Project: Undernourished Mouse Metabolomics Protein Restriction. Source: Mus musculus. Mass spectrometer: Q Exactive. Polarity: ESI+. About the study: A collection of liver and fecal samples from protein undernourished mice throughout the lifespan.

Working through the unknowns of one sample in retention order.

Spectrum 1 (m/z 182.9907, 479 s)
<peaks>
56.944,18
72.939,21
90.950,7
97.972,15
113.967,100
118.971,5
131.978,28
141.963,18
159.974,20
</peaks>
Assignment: Reads as inorganic or metal-containing ion.

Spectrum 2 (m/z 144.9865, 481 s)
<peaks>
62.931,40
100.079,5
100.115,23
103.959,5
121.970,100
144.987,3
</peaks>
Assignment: Reads as inorganic or metal-containing ion.

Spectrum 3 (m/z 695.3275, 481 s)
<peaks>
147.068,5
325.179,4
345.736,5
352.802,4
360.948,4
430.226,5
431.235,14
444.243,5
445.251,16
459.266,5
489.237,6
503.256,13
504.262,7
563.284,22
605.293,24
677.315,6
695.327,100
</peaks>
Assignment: Losses from the precursor: H2O to 677.315, C5H8O4 to 563.284.

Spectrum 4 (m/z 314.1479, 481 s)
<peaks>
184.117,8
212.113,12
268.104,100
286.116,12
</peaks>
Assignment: Losses from the precursor: C2H4 to 286.116, C2H6O to 268.104.

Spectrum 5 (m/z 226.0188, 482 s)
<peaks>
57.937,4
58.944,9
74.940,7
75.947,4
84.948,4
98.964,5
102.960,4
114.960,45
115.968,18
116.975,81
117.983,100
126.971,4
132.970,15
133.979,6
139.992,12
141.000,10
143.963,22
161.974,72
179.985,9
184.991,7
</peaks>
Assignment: Reads as inorganic or metal-containing ion.

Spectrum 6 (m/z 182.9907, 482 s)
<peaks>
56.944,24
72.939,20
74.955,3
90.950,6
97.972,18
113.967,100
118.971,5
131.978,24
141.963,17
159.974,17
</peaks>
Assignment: Reads as inorganic or metal-containing ion.

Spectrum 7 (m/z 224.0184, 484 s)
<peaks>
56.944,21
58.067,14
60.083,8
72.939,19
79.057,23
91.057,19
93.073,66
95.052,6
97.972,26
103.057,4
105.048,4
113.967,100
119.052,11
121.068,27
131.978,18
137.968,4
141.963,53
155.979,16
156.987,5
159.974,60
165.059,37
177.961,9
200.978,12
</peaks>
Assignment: Best ion formula, uncertain: C10H10NOS2+. The call may need more than this one scan. Some main peaks are unassigned, so the spectrum may be mixed.

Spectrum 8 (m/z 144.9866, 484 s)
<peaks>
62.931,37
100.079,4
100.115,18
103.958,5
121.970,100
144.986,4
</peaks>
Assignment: Reads as inorganic or metal-containing ion.

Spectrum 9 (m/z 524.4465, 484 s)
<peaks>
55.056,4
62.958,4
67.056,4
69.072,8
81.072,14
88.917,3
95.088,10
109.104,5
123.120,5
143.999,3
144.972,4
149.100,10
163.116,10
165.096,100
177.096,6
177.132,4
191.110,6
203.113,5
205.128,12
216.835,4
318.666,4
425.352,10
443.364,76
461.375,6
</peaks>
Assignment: Best ion formula, uncertain: C33H59NNaO2+. This ion alone may not settle the call. Some main peaks are unassigned, so the spectrum may be mixed.

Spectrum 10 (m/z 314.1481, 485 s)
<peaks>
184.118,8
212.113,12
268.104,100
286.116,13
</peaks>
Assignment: Losses from the precursor: C2H4 to 286.116, C2H6O to 268.104.

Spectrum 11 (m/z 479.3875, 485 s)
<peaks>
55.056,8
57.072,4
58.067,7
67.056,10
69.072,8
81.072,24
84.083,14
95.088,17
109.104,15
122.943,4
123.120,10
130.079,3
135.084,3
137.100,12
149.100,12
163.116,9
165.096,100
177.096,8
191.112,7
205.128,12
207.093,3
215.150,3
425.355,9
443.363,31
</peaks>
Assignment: Losses from the precursor: 2 H2O to 443.363. Best ion formula, uncertain: C28H51N2O4+. This ion alone may not settle the call. Some main peaks are unassigned, so the spectrum may be mixed.

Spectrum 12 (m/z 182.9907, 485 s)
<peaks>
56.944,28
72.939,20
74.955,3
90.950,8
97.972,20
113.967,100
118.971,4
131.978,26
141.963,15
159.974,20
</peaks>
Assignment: Reads as inorganic or metal-containing ion.

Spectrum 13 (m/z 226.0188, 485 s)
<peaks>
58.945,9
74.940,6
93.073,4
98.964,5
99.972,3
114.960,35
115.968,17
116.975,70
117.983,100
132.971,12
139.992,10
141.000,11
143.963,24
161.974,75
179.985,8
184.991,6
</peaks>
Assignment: Reads as inorganic or metal-containing ion.

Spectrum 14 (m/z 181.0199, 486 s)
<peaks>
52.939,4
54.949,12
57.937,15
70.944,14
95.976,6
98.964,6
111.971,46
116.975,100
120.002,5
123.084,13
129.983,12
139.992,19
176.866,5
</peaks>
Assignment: Reads as inorganic or metal-containing ion.

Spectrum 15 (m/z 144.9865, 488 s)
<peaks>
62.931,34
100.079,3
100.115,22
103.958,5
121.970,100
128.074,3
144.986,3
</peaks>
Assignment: Reads as inorganic or metal-containing ion.
